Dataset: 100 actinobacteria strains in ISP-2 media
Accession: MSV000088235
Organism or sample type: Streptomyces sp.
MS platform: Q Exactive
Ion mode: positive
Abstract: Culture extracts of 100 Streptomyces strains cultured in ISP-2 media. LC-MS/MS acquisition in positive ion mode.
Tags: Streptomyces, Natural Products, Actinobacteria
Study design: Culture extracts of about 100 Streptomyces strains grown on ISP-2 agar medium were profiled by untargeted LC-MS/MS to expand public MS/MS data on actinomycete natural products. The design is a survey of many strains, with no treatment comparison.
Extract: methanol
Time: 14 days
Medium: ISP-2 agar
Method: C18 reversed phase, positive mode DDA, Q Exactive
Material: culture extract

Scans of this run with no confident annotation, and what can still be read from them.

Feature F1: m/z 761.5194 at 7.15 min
107.0855;731 = C8H11+
109.1012;567 = C8H13+
119.0855;392 = C9H11+
121.1011;547 = C9H13+
123.0804;445
123.1168;491 = C9H15+
125.0961;505 = C8H13O+
133.1012;435 = C10H13+
135.1168;337 = C10H15+
137.0960;481 = C9H13O+
147.1168;520 = C11H15+
149.1325;840 = C11H17+
161.1324;380 = C12H17+
163.1481;711 = C12H19+
165.1274;540 = C11H17O+
173.1325;999 = C13H17+
187.1481;342 = C14H19+
189.1637;578 = C14H21+
191.1429;722 = C13H19O+
207.1743;522 = C14H23O+
241.1950;347 = C18H25+
373.2737;342 = C24H37O3+
Annotation: Likely formula C44H72O10 ([M+H]+, ion C44H73O10+). Estimated probability 0.84.

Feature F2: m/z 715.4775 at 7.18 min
107.0854;110 = C8H11+
109.1012;108 = C8H13+
121.1011;62 = C9H13+
123.0803;113
137.0960;84 = C9H13O+
147.1167;70 = C11H15+
149.1325;107 = C11H17+
167.0702;63 = C9H11O3+
169.0858;171 = C9H13O3+
173.1322;63 = C13H17+
179.1065;70 = C11H15O2+
187.1479;62 = C14H19+
197.0807;592 = C10H13O4+
207.1014;157 = C12H15O3+
209.1172;711 = C12H17O3+
213.1634;67 = C16H21+
251.1274;67 = C14H19O4+
253.1070;343 = C13H17O5+
265.1432;346 = C15H21O4+
269.1377;108 = C14H21O5+
283.1539;999 = C15H23O5+
284.1573;92
Annotation: Tentative composition C42H67O9+. This ion alone may not settle the call. Estimated probability 0.78.

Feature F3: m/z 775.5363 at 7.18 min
107.0855;184 = C8H11+
109.1012;268 = C8H13+
121.1012;157 = C9H13+
123.0802;117
123.1167;135 = C9H15+
133.1012;128 = C10H13+
137.0961;159 = C9H13O+
147.1167;132 = C11H15+
149.1324;405 = C11H17+
165.1274;999 = C11H17O+
167.1430;374 = C11H19O+
185.1535;244 = C11H21O2+
187.1480;164 = C14H19+
189.1638;234 = C14H21+
199.1480;162 = C15H19+
201.1638;241 = C15H21+
207.1743;287 = C14H23O+
225.1847;240 = C14H25O2+
293.1746;227 = C17H25O4+
301.2159;210 = C20H29O2+
311.1851;521 = C17H27O5+
319.2266;201 = C20H31O3+
Annotation: Tentatively Oligomycin C, CCC1C=CC=CCC(C)C(O)C(C)C(=O)C(C)C(O)C(C)C(=O)C(C)C(O)C(C)C=CC(=O)OC2C(C)C(CC1)OC1(CCC(C)C(CC(C)O)O1)C2C or a related isomer (C45H74O10, [M+H]+). Estimated probability 0.57.
Candidates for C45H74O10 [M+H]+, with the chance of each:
  Oligomycin C, CCC1C=CC=CCC(C)C(O)C(C)C(=O)C(C)C(O)C(C)C(=O)C(C)C(O)C(C)C=CC(=O)OC2C(C)C(CC1)OC1(CCC(C)C(CC(C)O)O1)C2C 31%
  something else 69%

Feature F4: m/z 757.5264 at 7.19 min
107.0854;155 = C8H11+
109.1012;155 = C8H13+
121.1011;115 = C9H13+
123.0804;153
123.1166;112 = C9H15+
125.0960;82 = C8H13O+
137.0961;76 = C9H13O+
147.1168;84 = C11H15+
149.1325;230 = C11H17+
167.1430;146 = C11H19O+
173.1326;89 = C13H17+
185.1535;124 = C11H21O2+
187.1482;114 = C14H19+
189.1637;117 = C14H21+
201.1639;74 = C15H21+
207.1743;194 = C14H23O+
215.1433;102 = C15H19O+
225.1847;122 = C14H25O2+
233.1538;157 = C15H21O2+
293.1746;999 = C17H25O4+
294.1788;86
301.2162;79 = C20H29O2+
Annotation: Tentative composition C45H73O9+. This ion alone may not settle the call. Estimated probability 0.55.

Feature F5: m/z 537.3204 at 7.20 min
107.0854;136 = C8H11+
109.0647;104 = C7H9O+
109.1012;522 = C8H13+
121.1010;183 = C9H13+
123.0802;216
123.1166;102 = C9H15+
131.0853;111 = C10H11+
137.0960;258 = C9H13O+
157.1013;181 = C12H13+
161.0599;129 = C10H9O2+
161.0962;261 = C11H13O+
175.0753;176 = C11H11O2+
177.0545;999 = C10H9O3+
179.0703;298 = C10H11O3+
179.1429;109 = C12H19O+
187.0753;127 = C12H11O2+
227.1064;387 = C15H15O2+
239.1066;129 = C16H15O2+
305.1533;165 = C21H21O2+
323.1644;213 = C21H23O3+
331.1688;130 = C23H23O2+
501.2994;160 = C33H41O4+ (2 H2O lost)
Annotation: Tentative composition C33H45O6+. Estimated probability 0.84.

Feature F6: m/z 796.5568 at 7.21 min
109.1012;231 = C8H13+
123.0804;190
123.1168;166 = C9H15+
133.1011;171 = C10H13+
147.1169;176 = C11H15+
149.1326;303 = C11H17+
165.1275;179 = C11H17O+
167.1430;339 = C11H19O+
173.1325;273 = C13H17+
185.1535;255 = C11H21O2+
187.1480;171 = C14H19+
191.1430;173 = C13H19O+
203.1795;202 = C15H23+
213.1637;465 = C16H21+
219.1379;184 = C14H19O2+
231.1743;476 = C16H23O+
249.1848;217 = C16H25O2+
293.1745;162 = C17H25O4+
345.2426;150 = C22H33O3+
413.3048;251 = C27H41O3+
541.3521;999
542.3544;181
Annotation: Tentative composition C44H78NO11+. A better scan would help confirm this. Estimated probability 0.63.

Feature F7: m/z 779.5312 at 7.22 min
107.0854;648 = C8H11+
109.1011;686 = C8H13+
121.1012;650 = C9H13+
123.0803;580
123.1168;695 = C9H15+
125.0961;448 = C8H13O+
135.1167;442 = C10H15+
137.0961;399 = C9H13O+
147.1168;622 = C11H15+
149.1325;999 = C11H17+
151.1119;503 = C10H15O+
161.1324;543 = C12H17+
173.1326;495 = C13H17+
177.1637;551 = C13H21+
187.1481;808 = C14H19+
189.1638;668 = C14H21+
205.1586;648 = C14H21O+
207.1741;851 = C14H23O+
225.1850;521 = C14H25O2+
373.2736;440 = C24H37O3+
483.3110;417
501.3214;586 = C30H45O6+
Annotation: Likely formula C44H74O11 ([M+H]+, ion C44H75O11+). Estimated probability 0.81.

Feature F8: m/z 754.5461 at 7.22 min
107.0855;298 = C8H11+
109.1011;329 = C8H13+
123.1167;366 = C9H15+
137.0961;247 = C9H13O+
147.1168;267 = C11H15+
149.1325;707 = C11H17+
163.1482;199 = C12H19+
165.1272;178 = C11H17O+
167.1430;314 = C11H19O+
173.1322;189 = C13H17+
185.1533;185 = C11H21O2+
187.1480;310 = C14H19+
189.1636;561 = C14H21+
205.1588;242 = C14H21O+
207.1743;999 = C14H23O+
223.1693;208 = C14H23O2+
225.1849;882 = C14H25O2+
237.1485;504 = C14H21O3+
329.2473;233 = C22H33O2+
411.3257;269 = C28H43O2+
429.3359;455 = C28H45O3+
447.3462;194 = C28H47O4+
Annotation: Tentative composition C42H76NO10+. Estimated probability 0.57.

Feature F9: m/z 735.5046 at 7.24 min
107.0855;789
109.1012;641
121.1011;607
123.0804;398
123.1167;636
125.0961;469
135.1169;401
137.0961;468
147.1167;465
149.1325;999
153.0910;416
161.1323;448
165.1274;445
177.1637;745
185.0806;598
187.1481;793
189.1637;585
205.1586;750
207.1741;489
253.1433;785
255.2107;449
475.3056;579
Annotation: Fragments with one fitting formula: 165.1274 C11H17O+, 161.1323 C12H17+, 149.1325 C11H17+, 147.1167 C11H15+, 137.0961 C9H13O+, 135.1169 C10H15+, 125.0961 C8H13O+, 123.1167 C9H15+, 121.1011 C9H13+, 109.1012 C8H13+, 107.0855 C8H11+. Candidate ion formulas, none certain: C42H71O10+ (score 0.40, explains 100%); C41H72N2O7P+ (score 0.13, explains 100%).

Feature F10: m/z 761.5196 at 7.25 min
107.0855;878 = C8H11+
109.1011;811 = C8H13+
121.1011;601 = C9H13+
123.0804;455
123.1168;675 = C9H15+
133.1011;534 = C10H13+
135.1167;490 = C10H15+
147.1167;736 = C11H15+
149.1324;983 = C11H17+
151.1117;542 = C10H15O+
159.1168;463 = C12H15+
161.1324;519 = C12H17+
165.1273;435 = C11H17O+
173.1324;557 = C13H17+
177.1636;711 = C13H21+
187.1480;999 = C14H19+
189.1637;679 = C14H21+
205.1586;811 = C14H21O+
207.1742;533 = C14H23O+
213.1637;505 = C16H21+
231.1742;420 = C16H23O+
541.3522;494 = C33H49O6+
Annotation: Likely formula C44H72O10 ([M+H]+, ion C44H73O10+). Estimated probability 0.86.

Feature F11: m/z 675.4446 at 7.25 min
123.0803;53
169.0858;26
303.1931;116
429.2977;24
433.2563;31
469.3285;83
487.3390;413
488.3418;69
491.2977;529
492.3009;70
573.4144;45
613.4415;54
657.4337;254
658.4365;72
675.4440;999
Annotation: Mass differences fit H2O to 657.4337.

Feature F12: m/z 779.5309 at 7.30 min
107.0855;699 = C8H11+
109.1012;668 = C8H13+
121.1011;590 = C9H13+
123.1168;478 = C9H15+
125.0960;537 = C8H13O+
133.1011;368 = C10H13+
135.1167;398 = C10H15+
137.0960;432 = C9H13O+
147.1169;486 = C11H15+
149.1325;882 = C11H17+
161.1324;500 = C12H17+
177.1637;779 = C13H21+
183.1016;446 = C10H15O3+
187.1480;867 = C14H19+
189.1636;673 = C14H21+
205.1586;999 = C14H21O+
207.1743;759 = C14H23O+
225.1848;550 = C14H25O2+
269.1382;568 = C14H21O5+
273.2208;388 = C19H29O+
279.1589;387 = C16H23O4+
501.3214;399 = C30H45O6+
Annotation: Likely formula C44H74O11 ([M+H]+, ion C44H75O11+). Estimated probability 0.80.

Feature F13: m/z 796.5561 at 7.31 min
107.0855;509 = C8H11+
109.1012;533 = C8H13+
121.1011;430 = C9H13+
123.1167;524 = C9H15+
125.0960;396 = C8H13O+
137.0960;406 = C9H13O+
147.1166;377 = C11H15+
149.1324;780 = C11H17+
165.1274;403 = C11H17O+
167.1430;420 = C11H19O+
177.1638;716 = C13H21+
183.1014;526 = C10H15O3+
187.1480;713 = C14H19+
189.1637;776 = C14H21+
205.1587;851 = C14H21O+
207.1742;947 = C14H23O+
223.1692;525 = C14H23O2+
225.1848;999 = C14H25O2+
273.2209;400 = C19H29O+
279.1590;548 = C16H23O4+
291.2316;438 = C19H31O2+
501.3208;712
Annotation: Likely formula C44H74O11 ([M+NH4]+, ion C44H78NO11+). Estimated probability 0.74.
Candidates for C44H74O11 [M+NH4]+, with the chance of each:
  Oligomycin SC-II, CCC1C=CC=CCC(C)C(O)C(C)(O)C(=O)CC(O)C(C)C(O)C(C)C(O)C(C)C=CC(=O)OC2C(C)C(CC1)OC1(CCC(C)C(CC(C)O)O1)C2C 17%
  something else 83%

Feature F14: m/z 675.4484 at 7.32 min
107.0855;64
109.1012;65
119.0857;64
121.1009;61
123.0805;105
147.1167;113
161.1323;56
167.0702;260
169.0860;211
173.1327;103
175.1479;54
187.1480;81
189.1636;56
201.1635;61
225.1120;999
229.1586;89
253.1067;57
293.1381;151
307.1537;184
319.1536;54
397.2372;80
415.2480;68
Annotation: Fragments with one fitting formula: 173.1327 C13H17+, 161.1323 C12H17+, 147.1167 C11H15+, 121.1009 C9H13+, 119.0857 C9H11+, 109.1012 C8H13+, 107.0855 C8H11+. Candidate ion formulas, none certain: C39H63O9+ (score 0.15, explains 100%).

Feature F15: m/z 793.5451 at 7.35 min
107.0854;653 = C8H11+
109.1011;652 = C8H13+
121.1011;623 = C9H13+
123.1167;539 = C9H15+
125.0960;475 = C8H13O+
133.1011;419 = C10H13+
135.1167;415 = C10H15+
137.0960;466 = C9H13O+
147.1167;542 = C11H15+
149.1324;999 = C11H17+
161.1324;444 = C12H17+
165.1273;614 = C11H17O+
173.1324;421 = C13H17+
177.1636;806 = C13H21+
187.1479;927 = C14H19+
189.1636;705 = C14H21+
205.1585;902 = C14H21O+
207.1741;775 = C14H23O+
223.1691;373 = C14H23O2+
225.1847;487 = C14H25O2+
387.2890;400 = C25H39O3+
515.3362;456 = C31H47O6+
Annotation: Likely formula C45H76O11 ([M+H]+, ion C45H77O11+). Estimated probability 0.87.

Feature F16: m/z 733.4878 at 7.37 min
107.0855;72 = C8H11+
109.1012;86 = C8H13+
121.1011;84 = C9H13+
147.1167;63 = C11H15+
149.1325;93 = C11H17+
155.0702;113 = C8H11O3+
177.1638;77 = C13H21+
183.0651;321 = C9H11O4+
187.1481;125 = C14H19+
189.1636;71 = C14H21+
193.0858;123 = C11H13O3+
195.1015;668 = C11H15O3+
205.1586;110 = C14H21O+
221.0807;126 = C12H13O4+
233.1171;66 = C14H17O3+
239.0913;346 = C12H15O5+
251.1277;311 = C14H19O4+
269.1382;999 = C14H21O5+
270.1415;77
289.1432;73 = C17H21O4+
291.2317;65 = C19H31O2+
297.1331;100 = C15H21O6+
Annotation: Tentative composition C42H69O10+. Estimated probability 0.72.

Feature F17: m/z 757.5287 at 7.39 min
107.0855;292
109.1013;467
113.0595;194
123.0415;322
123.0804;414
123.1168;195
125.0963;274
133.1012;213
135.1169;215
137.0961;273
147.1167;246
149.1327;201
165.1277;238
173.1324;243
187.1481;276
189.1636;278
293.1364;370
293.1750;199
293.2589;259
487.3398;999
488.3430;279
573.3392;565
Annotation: Fragments with one fitting formula: 173.1324 C13H17+, 165.1277 C11H17O+, 149.1327 C11H17+, 147.1167 C11H15+, 137.0961 C9H13O+, 135.1169 C10H15+, 133.1012 C10H13+, 125.0963 C8H13O+, 123.1168 C9H15+, 113.0595 C6H9O2+, 109.1013 C8H13+, 107.0855 C8H11+.

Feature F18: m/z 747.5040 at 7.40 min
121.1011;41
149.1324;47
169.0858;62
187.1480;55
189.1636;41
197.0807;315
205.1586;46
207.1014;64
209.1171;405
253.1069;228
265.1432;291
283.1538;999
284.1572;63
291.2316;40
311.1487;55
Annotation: Candidate ion formulas, none certain: C43H71O10+ (score 0.70, explains 96%). If right, neutral C43H70O10, [M+H]+. Assuming C43H71O10+: main product ions: 311.1487 C16H23O6+, 291.2316 C19H31O2+, 283.1538 C15H23O5+, 265.1432 C15H21O4+, 253.1069 C13H17O5+, 209.1171 C12H17O3+, 207.1014 C12H15O3+, 205.1586 C14H21O+, 197.0807 C10H13O4+, 189.1636 C14H21+, 187.1480 C14H19+, 169.0858 C9H13O3+, 149.1324 C11H17+, 121.1011 C9H13+.

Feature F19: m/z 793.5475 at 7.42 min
107.0854;764 = C8H11+
109.1011;693 = C8H13+
121.1011;681 = C9H13+
123.0803;431
123.1168;514 = C9H15+
125.0960;526 = C8H13O+
133.1010;519 = C10H13+
135.1167;466 = C10H15+
137.0960;450 = C9H13O+
139.1117;385 = C9H15O+
147.1167;496 = C11H15+
149.1324;999 = C11H17+
161.1325;505 = C12H17+
165.1273;606 = C11H17O+
173.1324;394 = C13H17+
177.1637;805 = C13H21+
187.1481;914 = C14H19+
189.1637;750 = C14H21+
205.1585;723 = C14H21O+
207.1742;816 = C14H23O+
225.1847;563 = C14H25O2+
387.2890;372 = C25H39O3+
Annotation: Likely formula C45H76O11 ([M+H]+, ion C45H77O11+). Estimated probability 0.87.

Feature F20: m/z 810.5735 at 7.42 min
107.0854;463 = C8H11+
109.1012;533 = C8H13+
121.1012;473 = C9H13+
123.0803;354
123.1167;549 = C9H15+
125.0960;416 = C8H13O+
137.0960;323 = C9H13O+
147.1167;500 = C11H15+
149.1324;999 = C11H17+
161.1325;353 = C12H17+
165.1272;349 = C11H17O+
167.1429;380 = C11H19O+
177.1636;627 = C13H21+
187.1480;606 = C14H19+
189.1636;666 = C14H21+
205.1584;671 = C14H21O+
207.1742;816 = C14H23O+
225.1848;780 = C14H25O2+
291.2313;337 = C19H31O2+
293.1745;452 = C17H25O4+
319.2264;375 = C20H31O3+
515.3359;651
Annotation: Likely formula C45H76O11 ([M+NH4]+, ion C45H80NO11+). Estimated probability 0.89.

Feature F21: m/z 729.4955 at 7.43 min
107.0854;70 = C8H11+
109.1011;101 = C8H13+
123.0415;150
123.0804;116
125.0959;61 = C8H13O+
133.1009;56 = C10H13+
137.0570;69
149.1323;73 = C11H17+
169.0858;108 = C9H13O3+
173.1325;54 = C13H17+
177.1636;68 = C13H21+
181.0832;63
187.1480;80 = C14H19+
189.1633;68 = C14H21+
197.0805;348 = C10H13O4+
205.1587;61 = C14H21O+
209.1170;522 = C12H17O3+
253.1067;309 = C13H17O5+
265.1434;304 = C15H21O4+
283.1538;999 = C15H23O5+
311.1473;61
487.3388;92
Annotation: Tentative composition C43H69O9+. Estimated probability 0.53.

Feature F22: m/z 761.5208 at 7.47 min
107.0855;47 = C8H11+
109.1011;59 = C8H13+
121.1011;43 = C9H13+
125.0961;47 = C8H13O+
149.1325;50 = C11H17+
161.1324;42 = C12H17+
183.1015;85 = C10H15O3+
187.1479;56 = C14H19+
205.1587;48 = C14H21O+
211.0963;369 = C11H15O4+
221.1171;46 = C13H17O3+
223.1327;381 = C13H19O3+
267.1225;215 = C14H19O5+
279.1589;280 = C16H23O4+
297.1694;999 = C16H25O5+
298.1727;83
325.1640;44 = C17H25O6+
Annotation: Tentative composition C44H73O10+. A better scan would help confirm this. Estimated probability 0.76.
